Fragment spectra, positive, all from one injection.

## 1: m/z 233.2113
85.101;42.6 "C6H13+"
89.060;100.0
95.049;7.9
105.034;12.0
105.070;9.5
107.070;60.1 "C4H11O3+"
111.117;11.1 "C8H15+"
119.086;9.6
131.086;8.5
133.101;8.5
145.101;15.8
159.081;15.1
159.117;15.8
173.096;15.4
173.133;19.2
177.092;8.4
187.111;7.9
187.148;15.9
191.107;9.3
201.127;11.0
205.123;6.9
215.143;12.8
Result: Ion C13H29O3+, likely [M+H]+ of C13H28O3; structure open. This scan alone may not settle the call. Estimated probability 0.89. Retention 10.1 min.

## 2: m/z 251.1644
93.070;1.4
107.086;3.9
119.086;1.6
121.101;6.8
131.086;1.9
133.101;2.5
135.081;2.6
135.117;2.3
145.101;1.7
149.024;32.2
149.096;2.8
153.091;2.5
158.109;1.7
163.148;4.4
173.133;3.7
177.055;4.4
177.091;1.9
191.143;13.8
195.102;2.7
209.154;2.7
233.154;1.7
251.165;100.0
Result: Ion C15H23O3+, likely [M+H]+ of C15H22O3; structure open. Retention 10.1 min.

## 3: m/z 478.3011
79.054;6.0 "C6H7+"
81.070;5.7 "C6H9+"
83.086;9.6 "C6H11+"
93.070;6.3 "C7H9+"
97.101;43.2 "C7H13+"
107.086;21.9 "C8H11+"
109.101;4.0 "C8H13+"
125.096;74.8 "C8H13O+"
135.081;17.3 "C9H11O+"
153.091;17.5 "C9H13O2+"
157.123;5.7 "C9H17O2+"
171.102;12.6 "C9H15O3+"
189.112;28.4 "C9H17O4+"
203.128;53.0 "C10H19O4+"
227.128;42.8 "C12H19O4+"
259.154;100.0 "C13H23O5+"
443.265;79.9 "C23H39O8+ loss of H2O + NH3"
Result: Best ion formula, uncertain: C23H44NO9+. Retention 10.1 min.

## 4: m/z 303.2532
81.070;49.1 "C6H9+"
85.101;44.9 "C6H13+"
95.086;86.8 "C7H11+"
107.086;23.4 "C8H11+"
109.101;55.1 "C8H13+"
119.086;23.6 "C9H11+"
123.117;30.1 "C9H15+"
159.117;26.0 "C12H15+"
183.117;25.5
205.122;26.8
211.113;27.2
211.206;36.6 "C14H27O+ loss of C3H8O3"
225.128;25.0
227.144;24.7
229.123;24.7
243.139;46.5
270.979;34.3
271.134;36.3
271.169;23.2
285.149;27.0
285.185;30.2
285.243;100.0 "C17H33O3+ loss of H2O"
Result: A weak lead: MG 14:0, C17H34O4, [M+H]+. Estimated probability 0.60. Retention 10.1 min.

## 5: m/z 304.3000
91.054;43.7 "C7H7+"
212.237;26.3 "C14H30N+ loss of C7H8"
304.300;100.0 "C21H38N+ precursor"
Result: [M]+ of C21H38N: Benzododecinium, CCCCCCCCCCCC[N+](C)(C)Cc1ccccc1, or an isomer much like it. Likely class: Benzene and substituted derivatives. Estimated probability 0.97. Retention 10.1 min.
Ranked candidates for C21H38N [M]+: Benzododecinium, CCCCCCCCCCCC[N+](C)(C)Cc1ccccc1, p=0.97 | none of these, p=0.03

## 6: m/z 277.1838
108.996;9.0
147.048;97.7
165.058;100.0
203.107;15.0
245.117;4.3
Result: Candidate ion formulas, none certain: C14H29O3S+ (65% of fragment height). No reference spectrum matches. Retention 10.1 min.

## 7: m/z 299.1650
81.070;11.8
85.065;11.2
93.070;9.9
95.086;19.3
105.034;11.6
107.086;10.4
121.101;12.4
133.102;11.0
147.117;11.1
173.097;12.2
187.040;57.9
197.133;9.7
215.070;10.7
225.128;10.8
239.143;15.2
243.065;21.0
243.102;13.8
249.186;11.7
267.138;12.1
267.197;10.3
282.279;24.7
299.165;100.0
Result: Probably not a sample metabolite as such: calcium adduct ion, CaC14H26N3Na+. Estimated probability 0.56. Retention 10.2 min.

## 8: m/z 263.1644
93.070;4.5 "C7H9+"
107.086;5.0 "C8H11+"
109.028;7.7 "C6H5O2+"
119.086;5.4 "C9H11+"
121.101;4.7 "C9H13+"
133.101;5.1 "C10H13+"
145.102;4.7 "C11H13+"
147.117;5.2 "C11H15+"
161.096;4.8 "C11H13O+"
175.076;6.2 "C11H11O2+ loss of C5H12O"
175.112;5.1 "C12H15O+ loss of C4H8O2"
185.132;6.0 "C14H17+ loss of C2H6O3"
189.092;4.9 "C12H13O2+ loss of C4H10O"
203.144;7.6 "C14H19O+ loss of C2H4O2"
206.109;5.4
207.102;4.6 "C12H15O3+ loss of C4H8"
219.102;9.0 "C13H15O3+ loss of C3H8"
231.138;5.0 "C15H19O2+ loss of CH4O"
235.149;8.5
245.154;10.5 "C16H21O2+ loss of H2O"
245.190;4.6
263.165;100.0 "C16H23O3+ precursor"
Result: Ion C16H23O3+, likely [M+H]+ of C16H22O3; structure open. Estimated probability 0.86. Retention 10.2 min.

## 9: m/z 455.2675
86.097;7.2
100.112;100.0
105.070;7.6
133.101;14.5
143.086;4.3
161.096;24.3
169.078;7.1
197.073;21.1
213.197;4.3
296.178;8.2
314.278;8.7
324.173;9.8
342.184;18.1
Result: By mass alone: 133.101 C10H13+, 105.070 C8H9+, 100.112 C6H14N+, 86.097 C5H12N+. No formula scored well. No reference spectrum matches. Retention 10.2 min.

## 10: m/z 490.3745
81.070;4.5 "C6H9+"
95.086;6.8 "C7H11+"
104.107;86.1 "C5H14NO+"
132.102;20.9 "C6H14NO2+"
178.107;5.5 "C7H16NO4+"
490.374;100.0 "C26H52NO7+ precursor"
Result: [M+H]+ of C26H51NO7; probably LDGCC 16:0, CCCCCCCCCCCCCCCC(=O)OCC(O)COC(OCC[N+](C)(C)C)C(=O)[O-] or a near isomer. Estimated probability 0.77. Retention 10.3 min.
Ranked candidates for C26H51NO7 [M+H]+: LDGCC 16:0, CCCCCCCCCCCCCCCC(=O)OCC(O)COC(OCC[N+](C)(C)C)C(=O)[O-], p=0.77 | none of these, p=0.23

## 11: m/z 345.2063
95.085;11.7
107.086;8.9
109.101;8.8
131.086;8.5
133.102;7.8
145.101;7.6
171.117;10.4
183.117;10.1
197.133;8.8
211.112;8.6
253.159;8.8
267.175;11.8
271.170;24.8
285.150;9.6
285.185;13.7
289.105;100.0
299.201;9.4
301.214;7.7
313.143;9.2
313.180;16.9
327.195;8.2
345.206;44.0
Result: The ion is C21H29O4+. Retention 10.3 min.

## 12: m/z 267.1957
81.070;22.9 "C6H9+"
95.086;29.8 "C7H11+"
98.984;100.0
107.086;15.9 "C8H11+"
109.101;28.6 "C8H13+"
113.060;21.7 "C6H9O2+"
119.085;20.5 "C9H11+"
121.101;17.7 "C9H13+"
123.117;14.9 "C9H15+"
133.102;17.7 "C10H13+"
137.133;18.2 "C10H17+"
155.070;19.1 "C8H11O3+"
165.128;32.7 "C11H17O+"
167.107;14.6 "C10H15O2+"
189.164;13.1 "C14H21+ loss of C2H6O3"
193.123;17.3 "C12H17O2+ loss of C4H10O"
207.101;24.2
207.175;13.7 "C14H23O+ loss of C2H4O2"
211.133;49.3 "C12H19O3+ loss of C4H8"
225.127;22.5
235.170;36.2 "C15H23O2+ loss of CH4O"
249.186;17.5 "C16H25O2+ loss of H2O"
Result: Ion C16H27O3+, likely [M+H]+ of C16H26O3; structure open. Estimated probability 0.78. Retention 10.3 min.

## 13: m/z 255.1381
81.070;3.6 "C6H9+"
83.086;2.5 "C6H11+"
93.070;2.4 "C7H9+"
95.086;6.0 "C7H11+"
97.065;2.7 "C6H9O+"
107.086;3.7 "C8H11+"
109.101;4.5 "C8H13+"
121.101;4.5 "C9H13+"
127.076;2.3 "C7H11O2+"
135.117;3.6 "C10H15+"
171.117;2.1 "C13H15+ loss of C4H4O2"
177.164;2.8
181.122;8.5
195.118;2.9 "C15H15+ loss of C2H4O2"
195.138;4.0
209.133;2.2 "C16H17+ loss of CH2O2"
214.217;18.9
223.170;3.2
237.128;2.0 "C17H17O+ loss of H2O"
237.185;2.8
240.114;3.7 "C16H16O2+•"
255.138;100.0 "C17H19O2+ precursor"
Result: The ion is C17H19O2+. Estimated probability 1.00. Retention 10.4 min.

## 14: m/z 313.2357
81.070;3.7 "C6H9+"
83.086;1.5 "C6H11+"
93.070;1.9 "C7H9+"
95.086;4.5 "C7H11+"
105.070;1.5 "C8H9+"
107.086;3.0 "C8H11+"
109.065;1.4 "C7H9O+"
109.101;2.4 "C8H13+"
119.086;1.8 "C9H11+"
121.101;2.8 "C9H13+"
133.101;2.1 "C10H13+"
135.117;1.4 "C10H15+"
147.117;1.4 "C11H15+"
149.096;1.6
167.107;2.4
211.112;1.6
239.143;1.7
253.125;2.3
253.159;2.7
281.154;2.2
295.170;2.1
313.236;100.0 "C16H34NaO4+ precursor"
Result: Ion C16H34NaO4+, likely [M+Na]+ of C16H34O4; structure open. Likely class: Organooxygen compounds. Another ion of the same compound would help confirm this. Estimated probability 0.87. Retention 10.4 min.

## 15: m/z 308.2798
85.101;22.0 "C6H13+"
89.060;100.0
107.070;5.5 "C4H11O3+"
133.086;26.3
151.097;72.2 "C6H15O4+"
291.253;18.1 "C16H35O4+ loss of NH3"
Result: [M+NH4]+ of C16H34O4; a weak lead is 2-[2-(2-decoxyethoxy)ethoxy]ethanol, CCCCCCCCCCOCCOCCOCCO or something close to it. Likely class: Organooxygen compounds. Estimated probability 0.56. Retention 10.4 min.
Ranked candidates for C16H34O4 [M+NH4]+: 2-[2-(2-decoxyethoxy)ethoxy]ethanol, CCCCCCCCCCOCCOCCOCCO, p=0.56 | 2-[2-[2-(8-methylnonoxy)ethoxy]ethoxy]ethanol, CC(C)CCCCCCCOCCOCCOCCO, p=0.11 | none of these, p=0.33

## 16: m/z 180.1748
79.055;3.6 "C6H7+"
81.070;6.8 "C6H9+ loss of C6H13N"
82.065;5.4 "C5H8N+ loss of C7H14"
93.070;5.3 "C7H9+ loss of C5H13N"
95.086;6.3 "C7H11+ loss of C5H11N"
96.081;5.9 "C6H10N+ loss of C6H12"
97.992;10.6
107.085;9.6 "C8H11+ loss of C4H11N"
109.102;3.4 "C8H13+ loss of C4H9N"
110.097;5.7 "C7H12N+ loss of C5H10"
113.964;10.1
116.002;13.8
117.972;3.6
121.077;3.9
121.101;6.6 "C9H13+ loss of C3H9N"
124.112;6.3 "C8H14N+ loss of C4H8"
131.975;4.1
138.102;11.2
163.087;5.1
180.175;100.0 "C12H22N+ precursor"
Result: Ion C12H22N+, likely [M+H]+ of C12H21N; structure open. Estimated probability 0.73. Retention 10.4 min.
Ranked candidates for C12H21N [M+H]+: rimantadine, CC(N)C12CC3CC(CC(C3)C1)C2, p=0.29 | none of these, p=0.71

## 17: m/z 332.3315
91.054;30.5 "C7H7+"
95.085;5.5 "C7H11+"
119.086;86.5 "C9H11+"
136.112;16.5 "C9H14N+"
212.238;10.1 "C14H30N+"
214.253;4.0 "C14H32N+"
240.268;8.8 "C16H34N+ loss of C7H8"
279.233;6.3
332.332;100.0 "C23H42N+ precursor"
Result: Best ion formula, uncertain: C23H42N+. This scan alone may not settle the call. Estimated probability 0.82. Retention 10.4 min.

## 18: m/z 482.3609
86.097;11.2 "C5H12N+"
104.107;100.0 "C5H14NO+"
125.000;6.2 "C2H6O4P+"
184.074;14.9 "C5H15NO4P+"
482.361;18.2 "C24H53NO6P+ precursor"
Result: Probably LPC O-16:0, C24H52NO6P, as [M+H]+. Estimated probability 0.84. Retention 10.4 min.

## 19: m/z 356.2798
89.060;28.0
93.070;7.9 "C7H9+"
121.065;63.0 "C8H9O+"
133.086;16.2
139.076;7.3 "C8H11O2+"
165.091;48.5 "C10H13O2+"
227.128;100.0 "C12H19O4+"
320.257;8.5
Result: [M+NH4]+ of C20H34O4; best candidate, uncertain: CC(C)(C)CC(C)(C)c1ccc(OCCOCCOCCO)cc1. Likely class: Benzene and substituted derivatives. Estimated probability 0.63. Retention 10.5 min.
Ranked candidates for C20H34O4 [M+NH4]+: CC(C)(C)CC(C)(C)c1ccc(OCCOCCOCCO)cc1, p=0.63 | CCCCCC(C)(C)c1ccc(OCCOCCOCCO)cc1, p=0.06 | none of these, p=0.31

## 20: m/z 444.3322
89.060;50.3
109.101;25.2 "C8H13+"
121.065;40.8 "C8H9O+"
121.101;24.5 "C9H13+"
133.086;36.6
165.091;45.4 "C10H13O2+"
191.180;32.3 "C14H23+"
208.026;29.6
209.117;27.1 "C12H17O3+"
222.040;80.1
225.129;27.6
257.154;29.4
267.139;46.9
275.164;26.4
285.149;52.1
299.164;44.6
303.160;27.9
315.181;100.0 "C16H27O6+"
317.176;35.5
325.330;29.0
345.170;35.6
426.228;63.2
Result: Ion C24H46NO6+, likely [M+NH4]+ of C24H42O6; structure open. Estimated probability 0.84. Retention 10.5 min.

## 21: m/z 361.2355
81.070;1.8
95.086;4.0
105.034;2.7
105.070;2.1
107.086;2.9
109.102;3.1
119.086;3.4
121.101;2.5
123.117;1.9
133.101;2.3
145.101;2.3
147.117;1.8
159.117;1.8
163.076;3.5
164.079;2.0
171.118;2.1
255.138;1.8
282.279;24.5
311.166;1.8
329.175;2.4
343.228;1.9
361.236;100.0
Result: Best ion formula, uncertain: C20H34NaO4+. This scan alone may not settle the call. Retention 10.5 min.

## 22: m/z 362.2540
80.050;28.1
81.070;19.2 "C6H9+"
83.049;21.2 "C5H7O+"
93.070;17.6 "C7H9+"
95.086;23.1 "C7H11+"
97.065;20.5 "C6H9O+"
101.060;29.3 "C5H9O2+"
111.044;99.7 "C6H7O2+"
115.076;98.3 "C6H11O2+"
129.055;59.4 "C6H9O3+"
135.117;26.6 "C10H15+"
143.071;46.8 "C7H11O3+"
147.066;24.3 "C6H11O4+"
153.128;52.0 "C10H17O+"
161.081;69.4 "C7H13O4+"
185.154;32.2 "C11H21O2+"
194.118;36.7 "C11H16NO2+"
267.176;57.4
271.170;17.6
283.284;36.4
327.196;60.1
345.206;100.0
Result: The ion is C18H36NO6+. Likely class: Fatty Acyls. Estimated probability 1.00. Retention 10.5 min.

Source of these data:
Source given for the study: environmental samples
Mass spectrometer: Q Exactive
Study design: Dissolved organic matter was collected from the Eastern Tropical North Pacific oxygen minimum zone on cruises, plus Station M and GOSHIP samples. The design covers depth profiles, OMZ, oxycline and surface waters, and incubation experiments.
Extract: solid phase extraction (PPL), methanol
Material: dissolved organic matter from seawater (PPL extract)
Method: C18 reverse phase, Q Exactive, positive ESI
Study: Lab ETNP 2017 and 2018
Accession: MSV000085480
